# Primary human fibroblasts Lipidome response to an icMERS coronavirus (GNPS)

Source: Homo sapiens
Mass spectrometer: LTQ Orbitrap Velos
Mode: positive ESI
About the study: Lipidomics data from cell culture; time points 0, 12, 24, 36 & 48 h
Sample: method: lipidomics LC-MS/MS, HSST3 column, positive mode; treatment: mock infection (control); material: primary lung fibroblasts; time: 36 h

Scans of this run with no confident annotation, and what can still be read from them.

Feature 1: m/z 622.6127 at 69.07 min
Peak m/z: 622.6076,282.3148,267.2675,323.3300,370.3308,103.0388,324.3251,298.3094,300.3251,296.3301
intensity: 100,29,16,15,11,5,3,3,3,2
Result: Ranked ion formulas (unconfirmed): C40H80NO3+, score 0.57. If right, neutral C40H79NO3, [M+H]+. Under C40H80NO3+: fragments: 370.3308 C22H44NO3+, 324.3251 C21H42NO+, 323.3300 C22H43O+, 300.3251 C19H42NO+, 298.3094 C19H40NO+, 296.3301 C20H42N+, 282.3148 C19H40N+, 267.2675 C18H35O+, 103.0388 C4H7O3+.

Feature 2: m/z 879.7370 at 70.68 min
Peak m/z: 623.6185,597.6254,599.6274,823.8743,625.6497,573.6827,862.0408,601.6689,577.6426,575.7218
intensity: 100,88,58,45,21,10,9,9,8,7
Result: Tentative composition C57H99O6+. This scan alone may not settle the call.

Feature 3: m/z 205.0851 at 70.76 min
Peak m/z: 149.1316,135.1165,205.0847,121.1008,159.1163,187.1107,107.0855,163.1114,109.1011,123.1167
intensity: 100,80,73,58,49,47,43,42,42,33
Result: Tentative composition C12H13O3+. This spectrum alone may not be enough to confirm it.

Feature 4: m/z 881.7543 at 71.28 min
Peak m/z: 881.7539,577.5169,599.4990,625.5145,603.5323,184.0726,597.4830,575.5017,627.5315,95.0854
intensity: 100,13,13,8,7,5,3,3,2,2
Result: Small ions: 95.0854 C7H11+.

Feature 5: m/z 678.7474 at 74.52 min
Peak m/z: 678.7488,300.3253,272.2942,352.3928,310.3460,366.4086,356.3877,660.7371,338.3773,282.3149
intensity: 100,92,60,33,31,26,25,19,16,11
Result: Mass differences fit H2O to 660.7371. Ranked ion formulas (unconfirmed): C46H96NO+, score 0.69. Under C46H96NO+: peaks explained: 660.7371 C46H94N+, 366.4086 C25H52N+, 356.3877 C23H50NO+, 352.3928 C24H50N+, 338.3773 C23H48N+, 310.3460 C21H44N+, 300.3253 C19H42NO+, 282.3149 C19H40N+, 272.2942 C17H38NO+.

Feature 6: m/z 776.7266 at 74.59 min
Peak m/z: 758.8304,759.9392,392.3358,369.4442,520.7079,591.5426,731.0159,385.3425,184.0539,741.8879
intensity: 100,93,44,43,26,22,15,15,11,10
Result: Tentative composition C53H94NO2+.

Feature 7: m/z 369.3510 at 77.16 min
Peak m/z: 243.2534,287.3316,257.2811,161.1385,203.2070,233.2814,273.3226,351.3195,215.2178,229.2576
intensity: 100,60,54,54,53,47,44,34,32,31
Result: Tentative composition C27H45+. This scan alone may not settle the call. Much of the strong signal is not assigned to this ion.

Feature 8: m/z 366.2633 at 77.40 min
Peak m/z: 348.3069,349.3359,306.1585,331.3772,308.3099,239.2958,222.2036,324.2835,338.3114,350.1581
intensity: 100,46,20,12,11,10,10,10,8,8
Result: Tentative composition C21H36NO4+. Much of the strong signal is not assigned to this ion.

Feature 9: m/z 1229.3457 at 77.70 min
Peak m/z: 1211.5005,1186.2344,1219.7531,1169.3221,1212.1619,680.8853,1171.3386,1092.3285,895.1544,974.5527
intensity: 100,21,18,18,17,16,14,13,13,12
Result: Mass differences fit C2H4O2 to 1169.3221.

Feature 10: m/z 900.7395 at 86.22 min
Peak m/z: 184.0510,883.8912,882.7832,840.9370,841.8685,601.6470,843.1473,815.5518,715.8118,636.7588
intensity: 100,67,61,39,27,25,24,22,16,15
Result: Tentatively the lipid PC 44:1 (C52H103NO8P, [M]+).

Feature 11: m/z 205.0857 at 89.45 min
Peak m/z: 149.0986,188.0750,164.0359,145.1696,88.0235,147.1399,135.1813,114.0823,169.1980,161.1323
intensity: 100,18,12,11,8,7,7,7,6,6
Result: Unknown.
